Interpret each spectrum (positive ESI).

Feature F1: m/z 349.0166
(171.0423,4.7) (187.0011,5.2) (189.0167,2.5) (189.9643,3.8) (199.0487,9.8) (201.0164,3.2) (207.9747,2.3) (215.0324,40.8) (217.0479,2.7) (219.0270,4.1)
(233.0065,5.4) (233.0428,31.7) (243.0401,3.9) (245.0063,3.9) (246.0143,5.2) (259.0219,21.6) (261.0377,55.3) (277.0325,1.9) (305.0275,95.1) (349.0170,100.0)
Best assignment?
Losses from the precursor: CO2 to 305.0275. Ranked ion formulas (unconfirmed): C9H10N4O9P+ 0.20. tR 2.3 min.

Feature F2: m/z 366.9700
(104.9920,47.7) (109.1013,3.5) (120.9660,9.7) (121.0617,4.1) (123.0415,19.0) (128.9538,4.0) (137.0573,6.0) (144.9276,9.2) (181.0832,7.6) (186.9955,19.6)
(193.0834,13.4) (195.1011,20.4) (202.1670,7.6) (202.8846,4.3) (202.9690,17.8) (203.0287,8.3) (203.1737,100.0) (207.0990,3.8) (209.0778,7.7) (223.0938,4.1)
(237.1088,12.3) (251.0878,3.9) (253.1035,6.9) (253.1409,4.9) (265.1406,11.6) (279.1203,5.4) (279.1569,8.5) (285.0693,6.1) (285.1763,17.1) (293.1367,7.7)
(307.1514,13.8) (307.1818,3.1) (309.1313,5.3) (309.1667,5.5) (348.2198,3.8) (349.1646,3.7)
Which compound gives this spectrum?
Reads as inorganic or metal-containing ion. A better scan would help confirm this. tR 2.9 min.

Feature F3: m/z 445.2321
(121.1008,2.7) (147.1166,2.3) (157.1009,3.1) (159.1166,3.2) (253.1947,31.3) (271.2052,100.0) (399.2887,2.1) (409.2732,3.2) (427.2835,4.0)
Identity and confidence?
Ranked ion formulas (unconfirmed): C24H33N2O6+ 0.37. tR 3.6 min.

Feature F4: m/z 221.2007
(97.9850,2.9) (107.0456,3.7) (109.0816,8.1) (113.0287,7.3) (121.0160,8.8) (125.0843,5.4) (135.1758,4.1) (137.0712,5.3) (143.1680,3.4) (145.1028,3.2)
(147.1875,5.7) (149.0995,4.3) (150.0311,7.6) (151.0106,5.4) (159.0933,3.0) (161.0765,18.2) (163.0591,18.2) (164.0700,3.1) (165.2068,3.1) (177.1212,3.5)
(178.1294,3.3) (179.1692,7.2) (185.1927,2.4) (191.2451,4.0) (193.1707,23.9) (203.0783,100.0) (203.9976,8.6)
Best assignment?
Losses from the precursor: C2H4 to 193.1707. tR 8.4 min.

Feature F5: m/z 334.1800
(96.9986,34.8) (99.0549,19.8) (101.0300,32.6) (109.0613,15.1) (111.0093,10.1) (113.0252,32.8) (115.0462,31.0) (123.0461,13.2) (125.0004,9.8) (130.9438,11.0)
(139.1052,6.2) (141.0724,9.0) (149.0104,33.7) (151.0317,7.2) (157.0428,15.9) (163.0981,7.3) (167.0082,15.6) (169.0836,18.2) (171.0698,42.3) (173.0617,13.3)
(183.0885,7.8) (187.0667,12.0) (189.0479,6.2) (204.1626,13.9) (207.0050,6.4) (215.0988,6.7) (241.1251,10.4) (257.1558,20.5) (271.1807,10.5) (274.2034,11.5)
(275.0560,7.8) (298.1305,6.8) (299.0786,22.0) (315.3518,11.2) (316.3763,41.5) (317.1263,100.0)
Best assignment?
Small ions: 99.0549 C4H7N2O+. tR 8.4 min.

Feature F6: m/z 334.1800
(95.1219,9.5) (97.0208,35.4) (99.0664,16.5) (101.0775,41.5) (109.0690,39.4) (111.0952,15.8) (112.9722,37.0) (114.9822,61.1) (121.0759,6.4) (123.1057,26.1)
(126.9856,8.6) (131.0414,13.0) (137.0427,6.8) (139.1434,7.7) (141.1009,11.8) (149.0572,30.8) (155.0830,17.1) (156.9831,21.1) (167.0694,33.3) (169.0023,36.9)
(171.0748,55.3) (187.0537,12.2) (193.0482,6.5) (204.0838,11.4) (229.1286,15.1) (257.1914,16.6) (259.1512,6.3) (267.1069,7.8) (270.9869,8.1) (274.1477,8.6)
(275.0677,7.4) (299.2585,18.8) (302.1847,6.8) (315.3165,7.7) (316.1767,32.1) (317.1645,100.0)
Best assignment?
Small ions: 121.0759 C7H9N2+, 99.0664 C3H7N4+. tR 10.0 min.

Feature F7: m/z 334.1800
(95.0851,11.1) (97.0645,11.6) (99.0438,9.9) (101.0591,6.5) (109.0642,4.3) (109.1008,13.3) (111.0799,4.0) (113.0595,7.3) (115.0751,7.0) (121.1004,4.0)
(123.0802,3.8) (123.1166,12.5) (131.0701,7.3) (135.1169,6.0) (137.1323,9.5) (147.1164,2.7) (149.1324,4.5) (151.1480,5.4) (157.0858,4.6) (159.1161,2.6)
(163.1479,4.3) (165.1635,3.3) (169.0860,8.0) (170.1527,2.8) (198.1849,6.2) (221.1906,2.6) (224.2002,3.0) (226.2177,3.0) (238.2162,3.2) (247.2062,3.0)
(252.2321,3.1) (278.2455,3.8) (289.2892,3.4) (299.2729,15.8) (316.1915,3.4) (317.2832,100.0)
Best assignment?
Small ions: 169.0860 C9H13O3+, 151.1480 C11H19+, 137.1323 C10H17+, 135.1169 C10H15+, 131.0701 C6H11O3+, 123.1166 C9H15+, 115.0751 C6H11O2+, 113.0595 C6H9O2+, 109.1008 C8H13+, 99.0438 C5H7O2+, 97.0645 C6H9O+, 95.0851 C7H11+. tR 11.0 min.

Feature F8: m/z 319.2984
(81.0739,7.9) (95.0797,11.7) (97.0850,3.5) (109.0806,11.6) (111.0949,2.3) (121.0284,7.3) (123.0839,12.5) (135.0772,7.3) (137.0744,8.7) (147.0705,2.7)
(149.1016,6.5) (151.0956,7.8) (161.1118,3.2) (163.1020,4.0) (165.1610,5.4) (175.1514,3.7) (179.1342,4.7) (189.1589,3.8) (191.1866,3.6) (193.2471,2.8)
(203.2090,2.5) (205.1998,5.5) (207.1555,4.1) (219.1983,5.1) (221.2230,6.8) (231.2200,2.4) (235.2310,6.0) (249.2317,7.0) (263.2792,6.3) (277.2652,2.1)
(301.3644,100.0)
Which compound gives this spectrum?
The ion is C22H39O+. A better scan would help confirm this. Some main peaks are unassigned, so the spectrum may be mixed. tR 11.8 min.

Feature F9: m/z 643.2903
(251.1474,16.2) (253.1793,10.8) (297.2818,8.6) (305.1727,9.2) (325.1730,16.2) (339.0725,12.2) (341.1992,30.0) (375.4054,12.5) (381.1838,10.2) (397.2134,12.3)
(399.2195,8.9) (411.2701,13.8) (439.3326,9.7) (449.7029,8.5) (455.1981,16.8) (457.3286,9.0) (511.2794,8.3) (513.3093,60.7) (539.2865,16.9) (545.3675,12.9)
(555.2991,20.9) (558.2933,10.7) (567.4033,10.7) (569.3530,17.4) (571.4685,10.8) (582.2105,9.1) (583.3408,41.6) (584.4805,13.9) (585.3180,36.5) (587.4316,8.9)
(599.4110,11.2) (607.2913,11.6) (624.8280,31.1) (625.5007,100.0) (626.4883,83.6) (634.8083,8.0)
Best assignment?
The ion is C33H50NaO7P2+. This ion alone may not settle the call. tR 12.2 min.

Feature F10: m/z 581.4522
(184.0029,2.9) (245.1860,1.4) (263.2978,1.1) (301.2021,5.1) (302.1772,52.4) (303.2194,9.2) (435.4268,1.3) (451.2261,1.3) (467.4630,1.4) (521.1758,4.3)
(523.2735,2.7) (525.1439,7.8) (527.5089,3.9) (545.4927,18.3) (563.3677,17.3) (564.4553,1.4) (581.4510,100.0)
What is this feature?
Best ion formula, uncertain: C36H62NaO4+. This ion alone may not settle the call. tR 12.5 min.

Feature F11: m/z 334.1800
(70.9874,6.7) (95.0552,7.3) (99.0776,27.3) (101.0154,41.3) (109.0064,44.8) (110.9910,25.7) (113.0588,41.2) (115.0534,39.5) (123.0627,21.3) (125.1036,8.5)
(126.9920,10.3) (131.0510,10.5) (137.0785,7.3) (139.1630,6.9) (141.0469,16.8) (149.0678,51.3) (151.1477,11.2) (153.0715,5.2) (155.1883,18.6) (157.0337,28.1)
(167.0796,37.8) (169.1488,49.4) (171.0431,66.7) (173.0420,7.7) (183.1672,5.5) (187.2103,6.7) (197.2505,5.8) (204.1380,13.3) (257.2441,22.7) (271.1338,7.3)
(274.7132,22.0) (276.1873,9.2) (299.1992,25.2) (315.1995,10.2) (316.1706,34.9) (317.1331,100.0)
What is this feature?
Losses from the precursor: H2O to 316.1706. Small ions: 151.1477 C11H19+. tR 13.4 min.

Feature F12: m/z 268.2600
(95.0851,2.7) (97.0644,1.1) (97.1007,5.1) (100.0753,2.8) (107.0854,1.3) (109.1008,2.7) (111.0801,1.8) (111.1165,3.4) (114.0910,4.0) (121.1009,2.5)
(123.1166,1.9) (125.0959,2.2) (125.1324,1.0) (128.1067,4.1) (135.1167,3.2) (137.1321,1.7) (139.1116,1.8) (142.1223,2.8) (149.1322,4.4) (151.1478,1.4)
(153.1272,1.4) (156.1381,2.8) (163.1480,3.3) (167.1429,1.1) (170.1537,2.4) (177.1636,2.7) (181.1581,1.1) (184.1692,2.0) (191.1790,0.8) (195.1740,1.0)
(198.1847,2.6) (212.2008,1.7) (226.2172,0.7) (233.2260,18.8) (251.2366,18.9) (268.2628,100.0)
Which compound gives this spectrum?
Likely formula C17H33NO ([M+H]+, ion C17H34NO+). tR 13.7 min.
Fragment ions: 268.2628 C17H34NO+ (precursor); 251.2366 C17H31O+ loss of NH3; 233.2260 C17H29+ loss of H2O + NH3; 212.2008 C13H26NO+ loss of C4H8; 198.1847 C12H24NO+ loss of C5H10; 195.1740 C13H23O+ loss of C4H11N; 191.1790 C14H23+ loss of C3H11NO; 184.1692 C11H22NO+ loss of C6H12; 181.1581 C12H21O+ loss of C5H13N; 170.1537 C10H20NO+ loss of C7H14; 167.1429 C11H19O+; 156.1381 C9H18NO+; 153.1272 C10H17O+; 151.1478 C11H19+; 142.1223 C8H16NO+; 139.1116 C9H15O+; 137.1321 C10H17+; 135.1167 C10H15+; 128.1067 C7H14NO+; 125.1324 C9H17+; 125.0959 C8H13O+; 123.1166 C9H15+; 121.1009 C9H13+; 114.0910 C6H12NO+; 111.1165 C8H15+; 111.0801 C7H11O+; 109.1008 C8H13+; 107.0854 C8H11+; 100.0753 C5H10NO+; 97.1007 C7H13+; 97.0644 C6H9O+; 95.0851 C7H11+

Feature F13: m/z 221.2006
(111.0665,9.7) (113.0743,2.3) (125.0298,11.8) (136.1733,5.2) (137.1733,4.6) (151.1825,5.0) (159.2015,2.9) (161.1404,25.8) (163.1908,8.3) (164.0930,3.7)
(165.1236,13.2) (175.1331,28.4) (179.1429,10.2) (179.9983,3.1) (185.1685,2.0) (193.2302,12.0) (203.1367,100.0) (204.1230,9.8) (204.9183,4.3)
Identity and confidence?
Not annotated. tR 13.9 min.

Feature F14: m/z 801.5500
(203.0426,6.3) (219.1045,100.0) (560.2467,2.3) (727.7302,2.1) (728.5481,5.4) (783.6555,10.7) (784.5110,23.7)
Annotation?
Likely formula C48H69N3O6 ([M+NH4]+, ion C48H73N4O6+). Class: Benzene and substituted derivatives. This ion alone may not settle the call. tR 14.0 min.
Fragment ions: 219.1045 C16H13N+•

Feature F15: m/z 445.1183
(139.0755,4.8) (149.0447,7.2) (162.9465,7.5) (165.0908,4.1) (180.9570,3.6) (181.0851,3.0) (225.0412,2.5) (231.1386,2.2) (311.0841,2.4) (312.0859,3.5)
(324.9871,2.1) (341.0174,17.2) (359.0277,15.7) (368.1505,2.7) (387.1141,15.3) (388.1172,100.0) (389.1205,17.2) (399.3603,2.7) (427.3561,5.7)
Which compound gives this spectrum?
Reads as metal adduct ion. tR 16.2 min.

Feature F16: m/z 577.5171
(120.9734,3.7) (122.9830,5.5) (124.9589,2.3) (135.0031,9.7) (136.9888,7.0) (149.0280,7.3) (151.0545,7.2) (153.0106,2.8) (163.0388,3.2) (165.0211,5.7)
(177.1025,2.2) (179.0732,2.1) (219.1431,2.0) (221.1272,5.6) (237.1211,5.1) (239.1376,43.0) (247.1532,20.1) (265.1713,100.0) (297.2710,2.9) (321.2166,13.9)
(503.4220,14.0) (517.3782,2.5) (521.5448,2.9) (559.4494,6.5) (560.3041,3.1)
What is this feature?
The ion is C37H69O4+. A better scan would help confirm this. Some main peaks are unassigned, so the spectrum may be mixed. tR 16.4 min.

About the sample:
Sample origin: Homo sapiens
Mass spectrometer: LTQ Velos ETD
Sample: method: LC-MS/MS lipidomics positive mode; clinical group: undiagnosed disease network participant (proband or relative); material: blood plasma
Dataset: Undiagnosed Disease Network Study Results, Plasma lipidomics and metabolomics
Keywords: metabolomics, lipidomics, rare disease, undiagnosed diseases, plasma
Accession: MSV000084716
